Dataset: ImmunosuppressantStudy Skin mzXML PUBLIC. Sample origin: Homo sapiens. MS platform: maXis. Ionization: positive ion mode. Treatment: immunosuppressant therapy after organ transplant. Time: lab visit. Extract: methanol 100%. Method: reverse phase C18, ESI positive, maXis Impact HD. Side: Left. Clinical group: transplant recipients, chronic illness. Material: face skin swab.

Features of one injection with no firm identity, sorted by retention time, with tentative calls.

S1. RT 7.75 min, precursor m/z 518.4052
227.128 100 C12H19O4+
313.270 30
245.138 29 C12H21O5+
483.366 29 C28H51O6+ (H2O + NH3 lost)
125.096 29 C8H13O+
189.111 22
239.239 19
171.103 15 C9H15O3+
107.086 12 C8H11+
97.103 9
484.363 8 C27H50NO6+ (CH6O lost)
135.079 8
137.129 8
246.136 8
327.290 7 C20H39O3+ (C8H17NO4 lost)
317.173 7
463.378 7
464.376 7 C28H50NO4+ (3 H2O lost)
207.098 7
109.102 7 C8H13+
503.327 6
151.119 6
133.108 6
110.091 5
123.115 5
123.087 5
288.160 5
313.236 5 C18H33O4+
Identity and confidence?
Ion formula probably C28H56NO7+.

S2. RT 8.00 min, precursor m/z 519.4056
173.154 100 C10H21O2+
117.092 79 C6H13O2+
115.112 39 C7H15O+
505.334 28
233.175 20 C12H25O4+
387.275 20
369.260 19
311.215 18
123.080 18 C8H11O+
371.238 18
231.195 17 C13H27O3+
175.133 17 C9H19O3+
217.185 17
427.293 16
447.296 16
487.334 15
389.249 15
174.157 13
503.373 13 C31H51O5+ (CH4 lost)
313.192 13
331.212 12
485.347 12
273.170 12 C14H25O5+
429.282 12
157.117 11
137.058 11
247.087 10
135.102 9 C6H15O3+
Annotation?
Ion formula probably C32H55O5+. A better scan would help confirm this.

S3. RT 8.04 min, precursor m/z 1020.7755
173.154 100 C10H21O2+
1020.774 57 C52H110NO17+ precursor
115.113 39 C7H15O+
231.197 30 C16H25N+•
117.092 20 C6H13O2+
174.158 14
175.133 12 C9H19O3+
233.175 12 C12H25O4+
289.235 10
157.124 7
232.197 5
347.277 5
561.377 5
1018.688 5
101.095 5 C6H13O+
175.163 5
531.361 5
177.147 5
407.297 4
159.139 4
189.148 4
265.185 3
291.215 3
1017.666 3
215.164 3
1003.746 3
367.277 3
1017.623 3
Identity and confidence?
Ion formula probably C52H110NO17+.

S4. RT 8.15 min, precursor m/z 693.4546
693.455 100 C37H66NaO10+ precursor
505.350 20
437.214 12 C21H34NaO8+
227.128 10 C12H19O4+
211.097 8 C11H15O4+
691.472 7
506.351 7
189.114 4
483.370 4 C28H51O6+
125.097 4
690.460 3
507.353 3
438.219 3
398.221 2
655.459 2
228.129 2
484.371 2
415.233 2
212.099 2
135.116 2 C10H15+
171.101 2 C9H15O3+
509.381 2
503.342 2
485.371 1
249.112 1 C14H17O4+
247.114 1 C9H20NaO6+
190.115 1
416.235 1
What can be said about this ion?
Ion formula probably C37H66NaO10+.

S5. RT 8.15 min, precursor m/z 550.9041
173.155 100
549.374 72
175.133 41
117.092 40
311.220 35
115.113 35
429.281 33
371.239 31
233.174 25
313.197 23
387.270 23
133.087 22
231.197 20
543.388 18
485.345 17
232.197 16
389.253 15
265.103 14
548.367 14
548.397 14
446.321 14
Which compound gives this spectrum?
Fragments with one fitting formula: 173.155 C10H21O2+, 133.087 C6H13O3+, 117.092 C6H13O2+. Possible markers: 133.087 (polyethylene glycol unit). No formula scored well. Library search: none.

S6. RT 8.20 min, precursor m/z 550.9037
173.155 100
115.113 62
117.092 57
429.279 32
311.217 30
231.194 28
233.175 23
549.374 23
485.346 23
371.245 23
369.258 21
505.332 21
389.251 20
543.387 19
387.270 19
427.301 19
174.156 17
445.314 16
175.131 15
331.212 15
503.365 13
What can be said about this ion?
Fragments with one fitting formula: 173.155 C10H21O2+, 117.092 C6H13O2+, 115.113 C7H15O+. No formula scored well. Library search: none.

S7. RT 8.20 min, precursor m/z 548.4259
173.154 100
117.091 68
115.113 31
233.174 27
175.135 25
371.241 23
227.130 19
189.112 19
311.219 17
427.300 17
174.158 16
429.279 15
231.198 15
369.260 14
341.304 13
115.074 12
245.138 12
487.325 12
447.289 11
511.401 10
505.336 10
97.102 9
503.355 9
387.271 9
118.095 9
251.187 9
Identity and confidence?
Fragments with one fitting formula: 117.091 C6H13O2+, 97.102 C7H13+. No formula scored well. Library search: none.

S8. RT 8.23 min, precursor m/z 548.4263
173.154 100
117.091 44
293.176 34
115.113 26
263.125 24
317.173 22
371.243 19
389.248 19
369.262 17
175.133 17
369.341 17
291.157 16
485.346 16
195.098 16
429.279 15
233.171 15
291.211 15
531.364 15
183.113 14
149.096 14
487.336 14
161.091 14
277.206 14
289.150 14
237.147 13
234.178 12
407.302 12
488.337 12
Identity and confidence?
Fragments with one fitting formula: 173.154 C10H21O2+, 161.091 C6H13N2O3+. No formula scored well. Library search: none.

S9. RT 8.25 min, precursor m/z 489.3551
233.116 100
489.357 26 C28H50NaO5+ precursor
234.118 15
235.129 11 C12H20NaO3+
251.124 5 C12H20NaO4+
113.061 4
133.105 3
487.342 3
129.063 2
121.102 2
111.049 2
Which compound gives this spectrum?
Likely formula C28H50O5 ([M+Na]+, ion C28H50NaO5+).

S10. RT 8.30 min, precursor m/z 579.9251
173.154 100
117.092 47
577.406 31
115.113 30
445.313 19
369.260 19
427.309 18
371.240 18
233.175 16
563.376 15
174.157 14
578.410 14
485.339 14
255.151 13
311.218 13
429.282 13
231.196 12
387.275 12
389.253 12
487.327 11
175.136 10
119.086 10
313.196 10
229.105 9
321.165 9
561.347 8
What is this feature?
Fragments with one fitting formula: 173.154 C10H21O2+, 119.086 C9H11+, 117.092 C6H13O2+. No formula scored well. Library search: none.

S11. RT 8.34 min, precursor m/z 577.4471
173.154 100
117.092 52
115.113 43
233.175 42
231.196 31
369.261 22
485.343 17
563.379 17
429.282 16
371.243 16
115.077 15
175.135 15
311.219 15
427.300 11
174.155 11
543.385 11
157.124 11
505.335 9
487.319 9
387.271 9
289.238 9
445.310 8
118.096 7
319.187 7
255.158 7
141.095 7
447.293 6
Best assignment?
Ion formula probably C35H61O6+. A better scan would help confirm this.

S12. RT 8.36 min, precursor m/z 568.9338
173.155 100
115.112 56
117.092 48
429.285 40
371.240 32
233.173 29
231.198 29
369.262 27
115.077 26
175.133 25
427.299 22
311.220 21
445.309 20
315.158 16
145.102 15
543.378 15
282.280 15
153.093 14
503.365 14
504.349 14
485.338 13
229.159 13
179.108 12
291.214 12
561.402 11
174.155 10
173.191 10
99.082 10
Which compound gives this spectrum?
Fragments with one fitting formula: 145.102 C11H13+, 117.092 C6H13O2+, 115.112 C7H15O+. No formula scored well. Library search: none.

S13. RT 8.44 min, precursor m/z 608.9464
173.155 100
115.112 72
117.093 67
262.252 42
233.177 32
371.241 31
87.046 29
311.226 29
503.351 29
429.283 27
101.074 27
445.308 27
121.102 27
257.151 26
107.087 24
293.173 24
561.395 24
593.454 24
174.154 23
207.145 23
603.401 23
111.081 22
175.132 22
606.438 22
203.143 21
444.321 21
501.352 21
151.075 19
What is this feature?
Fragments with one fitting formula: 121.102 C9H13+, 115.112 C7H15O+, 111.081 C7H11O+. No formula scored well. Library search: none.

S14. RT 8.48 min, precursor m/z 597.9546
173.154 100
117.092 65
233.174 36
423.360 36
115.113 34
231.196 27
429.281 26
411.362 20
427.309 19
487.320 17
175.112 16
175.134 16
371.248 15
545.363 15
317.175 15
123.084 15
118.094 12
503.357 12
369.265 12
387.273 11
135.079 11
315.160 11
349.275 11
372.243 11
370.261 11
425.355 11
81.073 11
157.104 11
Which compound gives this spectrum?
Fragments with one fitting formula: 117.092 C6H13O2+, 115.113 C7H15O+. No formula scored well. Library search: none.

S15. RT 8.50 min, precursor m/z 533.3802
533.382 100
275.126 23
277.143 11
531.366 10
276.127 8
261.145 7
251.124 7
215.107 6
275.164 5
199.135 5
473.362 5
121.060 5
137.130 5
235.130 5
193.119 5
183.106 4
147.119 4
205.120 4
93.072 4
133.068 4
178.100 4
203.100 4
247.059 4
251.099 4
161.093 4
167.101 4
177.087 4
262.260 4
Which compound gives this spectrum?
Ion formula probably C30H54NaO6+. Another ion of the same compound would help confirm this.
